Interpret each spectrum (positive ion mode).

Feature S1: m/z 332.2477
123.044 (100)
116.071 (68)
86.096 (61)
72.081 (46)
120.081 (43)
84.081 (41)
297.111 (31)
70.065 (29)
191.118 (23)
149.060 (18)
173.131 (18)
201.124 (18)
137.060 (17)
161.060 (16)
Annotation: Fragments with one fitting formula: 120.081 C8H10N+, 116.071 C5H10NO2+, 86.096 C5H12N+, 84.081 C5H10N+, 72.081 C4H10N+, 70.065 C4H8N+. No confident formula. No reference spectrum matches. It comes off at 122 s.

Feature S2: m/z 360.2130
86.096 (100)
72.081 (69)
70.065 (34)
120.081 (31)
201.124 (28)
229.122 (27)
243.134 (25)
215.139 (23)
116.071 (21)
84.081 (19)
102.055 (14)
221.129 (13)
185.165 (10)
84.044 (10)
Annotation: Tentatively Glu-Val-Ile, CCC(C)C(NC(=O)C(NC(=O)C(N)CCC(=O)O)C(C)C)C(=O)O or a related isomer (C16H29N3O6, [M+H]+). Class: Carboxylic acids and derivatives. (p = 0.51). It comes off at 122 s.
Peaks: 243.134 = C11H19N2O4+; 229.122 = C15H17O2+; 215.139 = C10H19N2O3+; 201.124 = C9H17N2O3+; 185.165 = C10H21N2O+; 120.081 = C8H10N+; 116.071 = C5H10NO2+; 102.055 = C4H8NO2+; 86.096 = C5H12N+; 84.081 = C5H10N+; 84.044 = C4H6NO+; 72.081 = C4H10N+; 70.065 = C4H8N+

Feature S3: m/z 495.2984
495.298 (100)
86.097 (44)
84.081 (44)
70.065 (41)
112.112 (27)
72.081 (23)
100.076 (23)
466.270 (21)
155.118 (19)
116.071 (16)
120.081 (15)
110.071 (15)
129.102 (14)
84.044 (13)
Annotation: C28H39N4O4+; most likely C28H38N4O4 as [M+H]+. No structure assigned. (p = 0.79). It comes off at 123 s.
Chance of each structure for C28H38N4O4 [M+H]+: O=C1CC2NCCCNCCCCN(CCCN1)C(=O)CCc1ccc(O)c(c1)Oc1ccc2cc1 (in silico): 17%; not listed: 83%
Peaks: 495.298 = precursor; 466.270 = C27H36N3O4+ loss of CH3N; 155.118 = C8H15N2O+; 129.102 = C6H13N2O+; 120.081 = C8H10N+; 116.071 = C5H10NO2+; 112.112 = C7H14N+; 110.071 = C5H8N3+; 100.076 = C5H10NO+; 86.097 = C5H12N+; 84.081 = C5H10N+; 84.044 = C4H6NO+; 72.081 = C4H10N+; 70.065 = C4H8N+

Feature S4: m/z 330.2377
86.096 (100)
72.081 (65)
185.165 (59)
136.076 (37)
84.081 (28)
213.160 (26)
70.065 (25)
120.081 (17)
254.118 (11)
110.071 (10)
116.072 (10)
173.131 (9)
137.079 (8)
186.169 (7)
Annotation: C16H32N3O4+; most likely C16H31N3O4 as [M+H]+. No structure assigned. (p = 0.96). It comes off at 123 s.
Chance of each structure for C16H31N3O4 [M+H]+: Leu-Val-Val, CC(C)CC(N)C(=O)NC(C(=O)NC(C(=O)O)C(C)C)C(C)C: 11%; Ile-Val-Val, CCC(C)C(N)C(=O)NC(C(=O)NC(C(=O)O)C(C)C)C(C)C: 5%; Val-Ile-Val, CCC(C)C(NC(=O)C(N)C(C)C)C(=O)NC(C(=O)O)C(C)C: 5%; Val-Leu-Val, CC(C)CC(NC(=O)C(N)C(C)C)C(=O)NC(C(=O)O)C(C)C: 3%; not listed: 76%
Peaks: 213.160 = C11H21N2O2+; 185.165 = C10H21N2O+; 173.131 = C13H17+; 136.076 = C8H10NO+; 120.081 = C8H10N+; 116.072 = C5H10NO2+; 110.071 = C5H8N3+; 86.096 = C5H12N+; 84.081 = C5H10N+; 72.081 = C4H10N+; 70.065 = C4H8N+

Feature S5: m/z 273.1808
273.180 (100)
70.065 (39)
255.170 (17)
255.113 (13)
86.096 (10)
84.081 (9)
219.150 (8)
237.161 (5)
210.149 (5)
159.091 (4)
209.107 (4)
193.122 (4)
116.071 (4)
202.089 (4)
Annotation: Ion formula probably C13H25N2O4+. (p = 0.78). It comes off at 123 s.
Peaks: 273.180 = precursor; 255.170 = C13H23N2O3+ loss of H2O; 237.161 = C13H21N2O2+ loss of 2 H2O; 219.150 = C13H19N2O+ loss of 3 H2O; 210.149 = C12H20NO2+ loss of CH5NO2; 193.122 = C12H17O2+ loss of CH8N2O2; 159.091 = C10H11N2+; 116.071 = C5H10NO2+; 86.096 = C5H12N+; 84.081 = C5H10N+; 70.065 = C4H8N+

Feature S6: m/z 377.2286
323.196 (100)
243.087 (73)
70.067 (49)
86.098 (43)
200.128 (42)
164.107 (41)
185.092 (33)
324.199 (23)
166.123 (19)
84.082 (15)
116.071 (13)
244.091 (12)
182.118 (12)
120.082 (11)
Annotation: Ion formula probably C17H33N2O7+. This scan alone may not settle the call. (p = 0.69). It comes off at 124 s.
Peaks: 323.196 = C17H27N2O4+ loss of 3 H2O; 200.128 = C10H18NO3+; 185.092 = C8H13N2O3+; 182.118 = C10H16NO2+; 166.123 = C10H16NO+; 164.107 = C10H14NO+; 120.082 = C8H10N+; 116.071 = C5H10NO2+; 86.098 = C5H12N+; 84.082 = C5H10N+; 70.067 = C4H8N+

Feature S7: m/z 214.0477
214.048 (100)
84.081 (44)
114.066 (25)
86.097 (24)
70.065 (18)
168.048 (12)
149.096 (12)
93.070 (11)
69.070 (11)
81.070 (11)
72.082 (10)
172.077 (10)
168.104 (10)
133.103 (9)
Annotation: Ion formula probably C10H9NNaO3+. It comes off at 124 s.

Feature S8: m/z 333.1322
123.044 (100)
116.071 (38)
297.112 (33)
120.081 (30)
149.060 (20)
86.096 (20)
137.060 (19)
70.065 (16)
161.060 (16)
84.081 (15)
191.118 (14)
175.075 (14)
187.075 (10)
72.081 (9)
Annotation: Mass differences fit 2 H2O to 297.112, C6H10O4 to 187.075. Fragments with one fitting formula: 120.081 C8H10N+, 116.071 C5H10NO2+, 86.096 C5H12N+, 84.081 C5H10N+, 72.081 C4H10N+, 70.065 C4H8N+. No confident formula. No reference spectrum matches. It comes off at 126 s.

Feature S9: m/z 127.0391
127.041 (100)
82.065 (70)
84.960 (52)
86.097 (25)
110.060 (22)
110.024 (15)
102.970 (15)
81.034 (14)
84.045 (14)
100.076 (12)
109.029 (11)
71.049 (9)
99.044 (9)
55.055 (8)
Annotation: Mass differences fit H2O to 109.029, CO to 99.044, CH2O2 to 81.034. Fragments with one fitting formula: 55.055 C4H7+. No confident formula. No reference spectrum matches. It comes off at 127 s.

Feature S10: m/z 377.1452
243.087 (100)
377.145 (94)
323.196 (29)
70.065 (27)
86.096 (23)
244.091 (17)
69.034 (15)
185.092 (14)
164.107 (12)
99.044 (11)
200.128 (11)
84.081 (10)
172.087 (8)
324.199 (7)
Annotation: Likely Riboflavin, Cc1cc2nc3c(=O)[nH]c(=O)nc-3n(CC(O)C(O)C(O)CO)c2cc1C (C17H20N4O6, [M+H]+). Class: Pteridines and derivatives. (p = 0.81). It comes off at 127 s.
Chance of each structure for C17H20N4O6 [M+H]+: Riboflavin, Cc1cc2nc3c(=O)[nH]c(=O)nc-3n(CC(O)C(O)C(O)CO)c2cc1C: 81%; Cc1cc2nc3[nH]c(=O)n(CC(O)C(O)C(O)CO)c(=O)c3nc2cc1C: 4%; not listed: 15%
Peaks: 377.145 = precursor; 185.092 = C8H13N2O3+; 172.087 = C10H10N3+; 164.107 = C10H14NO+; 99.044 = C5H7O2+; 86.096 = C5H12N+; 84.081 = C5H10N+; 70.065 = C4H8N+; 69.034 = C4H5O+

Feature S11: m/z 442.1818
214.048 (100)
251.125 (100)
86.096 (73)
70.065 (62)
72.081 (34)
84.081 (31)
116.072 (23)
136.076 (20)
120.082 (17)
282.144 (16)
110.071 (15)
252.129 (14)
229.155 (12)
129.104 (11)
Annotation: Fragments with one fitting formula: 116.072 C5H10NO2+, 86.096 C5H12N+, 84.081 C5H10N+, 72.081 C4H10N+, 70.065 C4H8N+. Formula candidates: C19H28N3O9+, score 0.09. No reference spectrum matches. It comes off at 128 s.

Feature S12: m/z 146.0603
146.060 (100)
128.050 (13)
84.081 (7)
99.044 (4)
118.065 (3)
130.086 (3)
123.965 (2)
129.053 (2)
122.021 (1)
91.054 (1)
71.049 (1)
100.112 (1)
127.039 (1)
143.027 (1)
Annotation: Composition C9H8NO+; not identified further. It comes off at 129 s.

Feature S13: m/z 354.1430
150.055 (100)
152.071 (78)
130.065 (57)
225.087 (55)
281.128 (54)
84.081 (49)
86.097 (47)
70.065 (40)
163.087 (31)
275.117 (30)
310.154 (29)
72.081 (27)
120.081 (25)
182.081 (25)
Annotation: C19H20N3O4+; most likely C19H19N3O4 as [M+H]+. No structure assigned. This scan alone may not settle the call. (p = 0.74). It comes off at 130 s.
Chance of each structure for C19H19N3O4 [M+H]+: Cc1ncc(CO)c(C2NC(C(=O)O)Cc3c2[nH]c2ccccc32)c1O: 33%; Cc1ncc(CO)c(C=NC(Cc2c[nH]c3ccccc23)C(=O)O)c1O: 7%; not listed: 60%
Peaks: 310.154 = C18H20N3O2+ loss of CO2; 281.128 = C17H17N2O2+ loss of C2H3NO2; 275.117 = C18H15N2O+ loss of CH5NO3; 225.087 = C10H13N2O4+; 182.081 = C9H12NO3+; 163.087 = C9H11N2O+; 152.071 = C8H10NO2+; 150.055 = C8H8NO2+; 130.065 = C9H8N+; 120.081 = C8H10N+; 86.097 = C5H12N+; 84.081 = C5H10N+; 72.081 = C4H10N+; 70.065 = C4H8N+

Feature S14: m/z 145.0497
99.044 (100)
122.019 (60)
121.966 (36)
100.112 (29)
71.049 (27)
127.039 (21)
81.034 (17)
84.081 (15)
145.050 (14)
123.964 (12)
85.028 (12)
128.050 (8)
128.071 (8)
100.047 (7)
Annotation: Mass differences fit H2O to 127.039, CH2O2 to 99.044, CH2O2 + H2O to 81.034, C2H2O3 to 71.049. No confident formula. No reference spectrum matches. It comes off at 132 s.

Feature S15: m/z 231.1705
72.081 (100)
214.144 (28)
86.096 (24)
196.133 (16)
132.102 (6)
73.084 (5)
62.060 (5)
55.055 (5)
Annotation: C11H23N2O3+; most likely C11H22N2O3 as [M+H]+. No structure assigned. Class: Carboxylic acids and derivatives. (p = 1.00). It comes off at 133 s.
Chance of each structure for C11H22N2O3 [M+H]+: Valylleucine, CC(C)CC(NC(=O)C(N)C(C)C)C(=O)O: 17%; ValylIsoleucine, CCC(C)C(NC(=O)C(N)C(C)C)C(=O)O: 11%; not listed: 72%
Peaks: 214.144 = C11H20NO3+ loss of NH3; 196.133 = C11H18NO2+ loss of H2O + NH3; 132.102 = C6H14NO2+ loss of C5H9NO; 86.096 = C5H12N+; 72.081 = C4H10N+; 62.060 = C2H8NO+; 55.055 = C4H7+

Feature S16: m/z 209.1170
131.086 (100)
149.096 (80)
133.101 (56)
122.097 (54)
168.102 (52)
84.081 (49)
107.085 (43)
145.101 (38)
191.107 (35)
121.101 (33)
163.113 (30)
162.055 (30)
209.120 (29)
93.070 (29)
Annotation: Mass differences fit H2O to 191.107, CH2O2 to 163.113, C2H4O2 to 149.096, CH2O2 + H2O to 145.101. Fragments with one fitting formula: 145.101 C11H13+, 133.101 C10H13+, 131.086 C10H11+, 93.070 C7H9+, 84.081 C5H10N+. No confident formula. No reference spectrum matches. It comes off at 133 s.

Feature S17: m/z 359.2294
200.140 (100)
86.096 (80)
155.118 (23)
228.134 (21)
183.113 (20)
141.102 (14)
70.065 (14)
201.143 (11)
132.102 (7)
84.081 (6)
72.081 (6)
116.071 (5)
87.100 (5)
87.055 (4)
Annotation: Tentatively Asn-Leu-Ile, CCC(C)C(NC(=O)C(CC(C)C)NC(=O)C(N)CC(N)=O)C(=O)O or a related isomer (C16H30N4O5, [M+H]+). (p = 0.52). It comes off at 133 s.
Peaks: 228.134 = C10H18N3O3+; 200.140 = C9H18N3O2+; 183.113 = C9H15N2O2+; 155.118 = C8H15N2O+; 141.102 = C7H13N2O+; 132.102 = C6H14NO2+; 116.071 = C5H10NO2+; 87.055 = C3H7N2O+; 86.096 = C5H12N+; 84.081 = C5H10N+; 72.081 = C4H10N+; 70.065 = C4H8N+

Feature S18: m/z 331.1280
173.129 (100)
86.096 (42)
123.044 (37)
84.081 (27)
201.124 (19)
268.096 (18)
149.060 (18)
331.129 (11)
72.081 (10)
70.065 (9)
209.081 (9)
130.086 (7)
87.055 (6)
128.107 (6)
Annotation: Fragments with one fitting formula: 87.055 C3H7N2O+, 86.096 C5H12N+, 84.081 C5H10N+, 72.081 C4H10N+, 70.065 C4H8N+. Formula candidates: C17H19N2O5+, score 0.37. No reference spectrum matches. It comes off at 133 s.

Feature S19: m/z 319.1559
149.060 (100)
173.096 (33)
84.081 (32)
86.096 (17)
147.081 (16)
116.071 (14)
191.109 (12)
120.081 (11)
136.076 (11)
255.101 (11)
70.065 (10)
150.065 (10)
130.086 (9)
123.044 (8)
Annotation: Mass differences fit C6H10O4 to 173.096. Fragments with one fitting formula: 120.081 C8H10N+, 116.071 C5H10NO2+, 86.096 C5H12N+, 84.081 C5H10N+, 70.065 C4H8N+. No confident formula. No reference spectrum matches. It comes off at 134 s.

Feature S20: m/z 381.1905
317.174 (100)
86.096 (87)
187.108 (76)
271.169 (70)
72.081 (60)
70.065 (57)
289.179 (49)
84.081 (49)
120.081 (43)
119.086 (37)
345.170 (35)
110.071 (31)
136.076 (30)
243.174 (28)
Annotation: Mass differences fit 2 H2O to 345.170, CH2O2 + H2O to 317.174. Fragments with one fitting formula: 120.081 C8H10N+, 119.086 C9H11+, 86.096 C5H12N+, 84.081 C5H10N+, 72.081 C4H10N+, 70.065 C4H8N+. Formula candidates: C21H25N4O3+, score 0.20. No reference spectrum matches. It comes off at 134 s.

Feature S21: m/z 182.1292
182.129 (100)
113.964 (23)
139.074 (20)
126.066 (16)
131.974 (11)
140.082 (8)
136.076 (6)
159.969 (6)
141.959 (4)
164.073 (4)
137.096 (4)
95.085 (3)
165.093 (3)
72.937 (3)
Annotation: C9H16N3O+; most likely C9H15N3O as [M+H]+. No structure assigned. It comes off at 135 s.

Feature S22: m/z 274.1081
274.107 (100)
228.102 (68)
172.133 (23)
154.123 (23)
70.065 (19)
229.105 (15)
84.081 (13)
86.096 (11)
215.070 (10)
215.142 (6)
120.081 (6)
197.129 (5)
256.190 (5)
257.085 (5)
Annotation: Ion formula probably C15H16NO4+. (p = 0.66). It comes off at 135 s.
Chance of each structure for C15H15NO4 [M+H]+: Thyronine, NC(Cc1ccc(Oc2ccc(O)cc2)cc1)C(=O)O: 36%; not listed: 64%
Peaks: 274.107 = precursor; 228.102 = C14H14NO2+ loss of CH2O2; 215.070 = C13H11O3+ loss of C2H5NO; 120.081 = C8H10N+; 84.081 = C5H10N+; 70.065 = C4H8N+

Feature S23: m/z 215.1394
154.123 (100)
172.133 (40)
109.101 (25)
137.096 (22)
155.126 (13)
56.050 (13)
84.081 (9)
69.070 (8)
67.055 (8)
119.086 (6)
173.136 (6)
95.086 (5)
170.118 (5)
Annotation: Likely Dethiobiotin, CC1NC(=O)NC1CCCCCC(=O)O (C10H18N2O3, [M+H]+). (p = 0.78). It comes off at 135 s.
Chance of each structure for C10H18N2O3 [M+H]+: Dethiobiotin, CC1NC(=O)NC1CCCCCC(=O)O: 78%; not listed: 22%
Peaks: 172.133 = C9H18NO2+ loss of HNCO; 170.118 = C9H16NO2+ loss of CH3NO; 154.123 = C9H16NO+ loss of CH3NO2; 137.096 = C9H13O+ loss of CH6N2O2; 119.086 = C9H11+ loss of CH8N2O3; 109.101 = C8H13+; 95.086 = C7H11+; 84.081 = C5H10N+; 69.070 = C5H9+; 67.055 = C5H7+; 56.050 = C3H6N+

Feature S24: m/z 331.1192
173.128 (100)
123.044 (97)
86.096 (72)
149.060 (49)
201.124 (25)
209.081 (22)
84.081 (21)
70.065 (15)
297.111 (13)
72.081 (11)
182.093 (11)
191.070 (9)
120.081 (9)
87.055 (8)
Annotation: Fragments with one fitting formula: 120.081 C8H10N+, 87.055 C3H7N2O+, 86.096 C5H12N+, 84.081 C5H10N+, 72.081 C4H10N+, 70.065 C4H8N+. No confident formula. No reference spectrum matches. It comes off at 137 s.

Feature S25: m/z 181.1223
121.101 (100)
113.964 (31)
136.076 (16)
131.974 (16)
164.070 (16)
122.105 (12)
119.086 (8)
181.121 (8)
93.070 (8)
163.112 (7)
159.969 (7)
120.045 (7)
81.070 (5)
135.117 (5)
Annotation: C11H17O2+; most likely C11H16O2 as [M+H]+. No structure assigned. (p = 0.73). It comes off at 137 s.
Peaks: 181.121 = precursor; 163.112 = C11H15O+ loss of H2O; 135.117 = C10H15+ loss of CH2O2; 119.086 = C9H11+ loss of C2H6O2; 93.070 = C7H9+ loss of C4H8O2; 81.070 = C6H9+

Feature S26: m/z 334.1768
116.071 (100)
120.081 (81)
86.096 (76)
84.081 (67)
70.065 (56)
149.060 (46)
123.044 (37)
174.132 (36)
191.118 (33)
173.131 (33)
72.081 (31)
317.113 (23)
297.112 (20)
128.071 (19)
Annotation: Ion formula probably C17H24N3O4+. (p = 0.56). It comes off at 137 s.
Chance of each structure for C17H23N3O4 [M+H]+: Phe-Ala-Pro, CC(NC(=O)C(N)Cc1ccccc1)C(=O)N1CCCC1C(=O)O: 30%; Ala-Phe-Pro, CC(N)C(=O)NC(Cc1ccccc1)C(=O)N1CCCC1C(=O)O: 10%; not listed: 60%
Peaks: 191.118 = C11H15N2O+; 173.131 = C13H17+; 149.060 = C9H9O2+; 128.071 = C6H10NO2+; 123.044 = C7H7O2+; 120.081 = C8H10N+; 116.071 = C5H10NO2+; 86.096 = C5H12N+; 84.081 = C5H10N+; 72.081 = C4H10N+; 70.065 = C4H8N+

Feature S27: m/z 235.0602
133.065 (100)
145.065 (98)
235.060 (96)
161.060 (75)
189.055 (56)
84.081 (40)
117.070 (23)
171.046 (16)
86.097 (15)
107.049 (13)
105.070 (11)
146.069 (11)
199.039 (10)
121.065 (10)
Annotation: Mass differences fit 2 H2O to 199.039, CH2O2 to 189.055, C2H2O3 to 161.060. Fragments with one fitting formula: 117.070 C9H9+, 86.097 C5H12N+, 84.081 C5H10N+. No confident formula. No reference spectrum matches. It comes off at 138 s.

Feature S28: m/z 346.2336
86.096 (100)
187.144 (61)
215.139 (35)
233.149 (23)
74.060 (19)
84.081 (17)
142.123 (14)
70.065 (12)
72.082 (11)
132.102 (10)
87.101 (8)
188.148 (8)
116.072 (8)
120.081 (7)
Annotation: Tentatively Thr-Leu-Ile, CCC(C)C(NC(=O)C(CC(C)C)NC(=O)C(N)C(C)O)C(=O)O or a related isomer (C16H31N3O5, [M+H]+). This scan alone may not settle the call. (p = 0.51). It comes off at 139 s.
Peaks: 233.149 = C10H21N2O4+; 215.139 = C10H19N2O3+; 187.144 = C9H19N2O2+; 142.123 = C8H16NO+; 132.102 = C6H14NO2+; 120.081 = C8H10N+; 116.072 = C5H10NO2+; 86.096 = C5H12N+; 84.081 = C5H10N+; 74.060 = C3H8NO+; 72.082 = C4H10N+; 70.065 = C4H8N+

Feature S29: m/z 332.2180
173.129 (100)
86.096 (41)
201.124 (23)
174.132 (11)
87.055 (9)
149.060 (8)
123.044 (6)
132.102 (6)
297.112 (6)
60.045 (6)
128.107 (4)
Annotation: Tentatively Ser-Ile-Leu, CCC(C)C(NC(=O)C(N)CO)C(=O)NC(CC(C)C)C(=O)O or a related isomer (C15H29N3O5, [M+H]+). Class: Carboxylic acids and derivatives. (p = 0.51). It comes off at 139 s.
Chance of each structure for C15H29N3O5 [M+H]+: Ser-Ile-Ile, CCC(C)C(NC(=O)C(NC(=O)C(N)CO)C(C)CC)C(=O)O: 16%; Ser-Ile-Leu, CCC(C)C(NC(=O)C(N)CO)C(=O)NC(CC(C)C)C(=O)O: 10%; Ser-Leu-Leu, CC(C)CC(NC(=O)C(CC(C)C)NC(=O)C(N)CO)C(=O)O: 4%; Ser-Leu-Ile, CCC(C)C(NC(=O)C(CC(C)C)NC(=O)C(N)CO)C(=O)O: 4%; not listed: 66%
Peaks: 201.124 = C9H17N2O3+; 173.129 = C8H17N2O2+; 149.060 = C9H9O2+; 132.102 = C6H14NO2+; 128.107 = C7H14NO+; 123.044 = C7H7O2+; 87.055 = C3H7N2O+; 86.096 = C5H12N+; 60.045 = C2H6NO+

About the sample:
Source: Mus musculus
Mass spectrometer: Q-Exactive
Preparation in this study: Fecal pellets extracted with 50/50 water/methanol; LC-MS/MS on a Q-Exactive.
Run details: treatment: room air control; time: collection 1; dose: 4 weeks; cage: 11; genotype: LDLR knockout; setting: On counter; latitude and longitude as deposited: 32.84 N, 117.26 W; medium: high-fat diet; material: feces; extract: 50/50 water/methanol
Dataset: Mouse Fecal Metabolites
